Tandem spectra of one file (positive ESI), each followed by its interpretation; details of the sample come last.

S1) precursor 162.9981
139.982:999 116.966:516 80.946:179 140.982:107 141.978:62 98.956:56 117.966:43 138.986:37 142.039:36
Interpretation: Reads as inorganic or metal-containing ion. Observed at 51 s.

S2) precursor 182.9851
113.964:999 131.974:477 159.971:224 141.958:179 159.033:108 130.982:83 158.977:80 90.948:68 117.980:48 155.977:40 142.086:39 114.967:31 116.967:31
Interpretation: Reads as inorganic or metal-containing ion. Observed at 51 s.

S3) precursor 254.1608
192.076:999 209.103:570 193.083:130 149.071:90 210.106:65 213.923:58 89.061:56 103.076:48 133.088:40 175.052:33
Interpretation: Precursor loses C2H7N to 209.103. By mass alone: 89.061 C4H9O2+. Formula: undetermined. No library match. Observed at 52 s.

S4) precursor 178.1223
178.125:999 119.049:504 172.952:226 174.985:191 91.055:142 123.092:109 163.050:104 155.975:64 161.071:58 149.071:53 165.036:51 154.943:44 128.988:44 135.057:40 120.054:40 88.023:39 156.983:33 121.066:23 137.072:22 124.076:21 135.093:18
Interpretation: Precursor loses C3H9N to 119.049. By mass alone: 91.055 C7H7+. Formula: undetermined. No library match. Observed at 52 s.

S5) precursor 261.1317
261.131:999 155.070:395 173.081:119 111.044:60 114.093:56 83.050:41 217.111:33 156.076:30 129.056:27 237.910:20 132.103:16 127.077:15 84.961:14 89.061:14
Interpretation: Probably not a sample metabolite as such: magnesium adduct ion, MgC12H19N3O2+. Observed at 53 s.

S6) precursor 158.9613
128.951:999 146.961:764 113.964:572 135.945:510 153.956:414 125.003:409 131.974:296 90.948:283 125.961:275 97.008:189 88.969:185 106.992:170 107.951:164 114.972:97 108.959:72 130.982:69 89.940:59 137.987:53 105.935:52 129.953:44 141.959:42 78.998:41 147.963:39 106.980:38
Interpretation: Reads as inorganic or metal-containing ion. Observed at 53 s.

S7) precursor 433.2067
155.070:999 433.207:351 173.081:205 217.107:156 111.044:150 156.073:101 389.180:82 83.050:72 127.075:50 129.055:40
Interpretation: Tentatively 1,4,7,14,17,20-hexaoxacyclohexacosane-8,13,21,26-tetrone, O=C1CCCCC(=O)OCCOCCOC(=O)CCCCC(=O)OCCOCCO1 (C20H32O10, [M+H]+). Class: Carboxylic acids and derivatives. Observed at 54 s.
Peaks: 83.050 C5H7O+ | 111.044 C6H7O2+ | 127.075 C7H11O2+ | 129.055 C6H9O3+ | 173.081 C8H13O4+ | 217.107 C10H17O5+ | 389.180 C18H29O9+ loss of C2H4O | 433.207 C20H33O10+ precursor
Ranked candidates for C20H32O10 [M+H]+: 0.67 1,4,7,14,17,20-hexaoxacyclohexacosane-8,13,21,26-tetrone, O=C1CCCCC(=O)OCCOCCOC(=O)CCCCC(=O)OCCOCCO1 | 0.33 none of these

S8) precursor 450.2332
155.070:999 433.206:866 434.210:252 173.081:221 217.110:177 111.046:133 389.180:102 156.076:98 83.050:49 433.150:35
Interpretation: Likely 1,4,7,14,17,20-hexaoxacyclohexacosane-8,13,21,26-tetrone, O=C1CCCCC(=O)OCCOCCOC(=O)CCCCC(=O)OCCOCCO1 (C20H32O10, [M+NH4]+). Observed at 54 s.
Peaks: 83.050 C5H7O+ | 111.046 C6H7O2+ | 173.081 C8H13O4+ | 389.180 C18H29O9+ loss of C2H7NO | 433.206 C20H33O10+ loss of NH3
Ranked candidates for C20H32O10 [M+NH4]+: 0.74 1,4,7,14,17,20-hexaoxacyclohexacosane-8,13,21,26-tetrone, O=C1CCCCC(=O)OCCOCCOC(=O)CCCCC(=O)OCCOCCO1 | 0.26 none of these

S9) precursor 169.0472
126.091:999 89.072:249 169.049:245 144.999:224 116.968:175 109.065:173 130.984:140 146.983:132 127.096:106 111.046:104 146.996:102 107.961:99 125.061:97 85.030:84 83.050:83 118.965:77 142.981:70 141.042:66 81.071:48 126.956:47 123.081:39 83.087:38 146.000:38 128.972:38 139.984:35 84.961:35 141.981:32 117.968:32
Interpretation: Tentative composition C6H10NaO4+. This scan alone may not settle the call. Some main peaks are unassigned, so the spectrum may be mixed. Observed at 54 s.

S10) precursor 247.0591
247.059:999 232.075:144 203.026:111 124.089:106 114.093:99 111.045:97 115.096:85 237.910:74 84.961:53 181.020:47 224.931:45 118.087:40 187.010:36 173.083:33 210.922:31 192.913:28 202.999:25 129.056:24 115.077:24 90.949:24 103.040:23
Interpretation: The ion is C9H12KN4O2+. Another ion of the same compound would help confirm this. Observed at 55 s.

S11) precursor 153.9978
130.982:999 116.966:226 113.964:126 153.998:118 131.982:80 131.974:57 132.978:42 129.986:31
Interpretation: Reads as inorganic or metal-containing ion. Observed at 55 s.

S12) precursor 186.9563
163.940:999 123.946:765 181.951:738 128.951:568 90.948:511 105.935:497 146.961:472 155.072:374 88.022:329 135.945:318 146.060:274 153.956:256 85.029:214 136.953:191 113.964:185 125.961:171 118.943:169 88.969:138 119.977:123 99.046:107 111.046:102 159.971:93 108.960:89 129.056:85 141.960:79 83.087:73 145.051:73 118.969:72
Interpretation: Reads as inorganic or metal-containing ion. Observed at 56 s.

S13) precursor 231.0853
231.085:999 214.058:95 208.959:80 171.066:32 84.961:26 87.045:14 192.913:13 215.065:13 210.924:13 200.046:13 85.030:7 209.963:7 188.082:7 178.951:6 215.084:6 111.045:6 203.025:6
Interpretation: Tentative composition C9H12N4NaO2+. This scan alone may not settle the call. Observed at 57 s.

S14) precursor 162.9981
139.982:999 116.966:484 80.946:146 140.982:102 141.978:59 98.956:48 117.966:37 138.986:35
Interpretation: Reads as inorganic or metal-containing ion. Observed at 57 s.

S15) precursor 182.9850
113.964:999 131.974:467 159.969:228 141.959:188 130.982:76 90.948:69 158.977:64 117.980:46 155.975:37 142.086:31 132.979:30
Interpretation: Reads as inorganic or metal-containing ion. Observed at 57 s.

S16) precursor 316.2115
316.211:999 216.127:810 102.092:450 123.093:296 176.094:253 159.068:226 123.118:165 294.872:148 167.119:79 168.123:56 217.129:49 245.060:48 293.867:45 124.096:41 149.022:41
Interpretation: The ion is C16H30NO5+. This scan alone may not settle the call. Observed at 57 s.

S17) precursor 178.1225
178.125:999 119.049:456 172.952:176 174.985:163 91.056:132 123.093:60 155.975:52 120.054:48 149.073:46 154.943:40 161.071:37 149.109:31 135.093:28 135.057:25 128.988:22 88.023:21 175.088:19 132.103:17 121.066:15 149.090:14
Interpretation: Precursor loses C3H9N to 119.049. By mass alone: 123.093 C7H11N2+. Formula: undetermined. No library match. Observed at 58 s.

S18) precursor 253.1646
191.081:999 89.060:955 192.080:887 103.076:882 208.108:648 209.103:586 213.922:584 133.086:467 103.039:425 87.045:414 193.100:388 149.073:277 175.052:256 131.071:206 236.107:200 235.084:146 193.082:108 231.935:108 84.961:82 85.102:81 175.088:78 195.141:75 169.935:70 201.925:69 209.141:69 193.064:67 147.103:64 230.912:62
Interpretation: The ion is C11H25O6+. Some main peaks are unassigned, so the spectrum may be mixed. Observed at 58 s.

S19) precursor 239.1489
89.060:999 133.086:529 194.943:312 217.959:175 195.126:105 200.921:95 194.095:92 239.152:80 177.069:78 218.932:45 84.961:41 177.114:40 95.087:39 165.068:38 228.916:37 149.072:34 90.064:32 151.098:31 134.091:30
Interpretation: Likely pentaethylene glycol, OCCOCCOCCOCCOCCO (C10H22O6, [M+H]+). Class: Organooxygen compounds. Observed at 59 s.
Peaks: 89.060 C4H9O2+ (piece *CCOCCO) | 177.114 C8H17O4+ (piece *CCOCCOCCOCCO) | 239.152 C10H23O6+ precursor
Ranked candidates for C10H22O6 [M+H]+: 0.78 pentaethylene glycol, OCCOCCOCCOCCOCCO | 0.22 none of these

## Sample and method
Source: Homo sapiens
Acquired on: Q Exactive
Preparation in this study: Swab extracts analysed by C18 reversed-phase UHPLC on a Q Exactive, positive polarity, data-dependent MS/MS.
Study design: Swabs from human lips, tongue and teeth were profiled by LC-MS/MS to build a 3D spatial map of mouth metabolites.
Method: C18 RP-UHPLC, Q Exactive, positive mode
Material: mouth swab
Study: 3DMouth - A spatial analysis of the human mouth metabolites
Keywords: Human, Swab, Mouth, Teeth
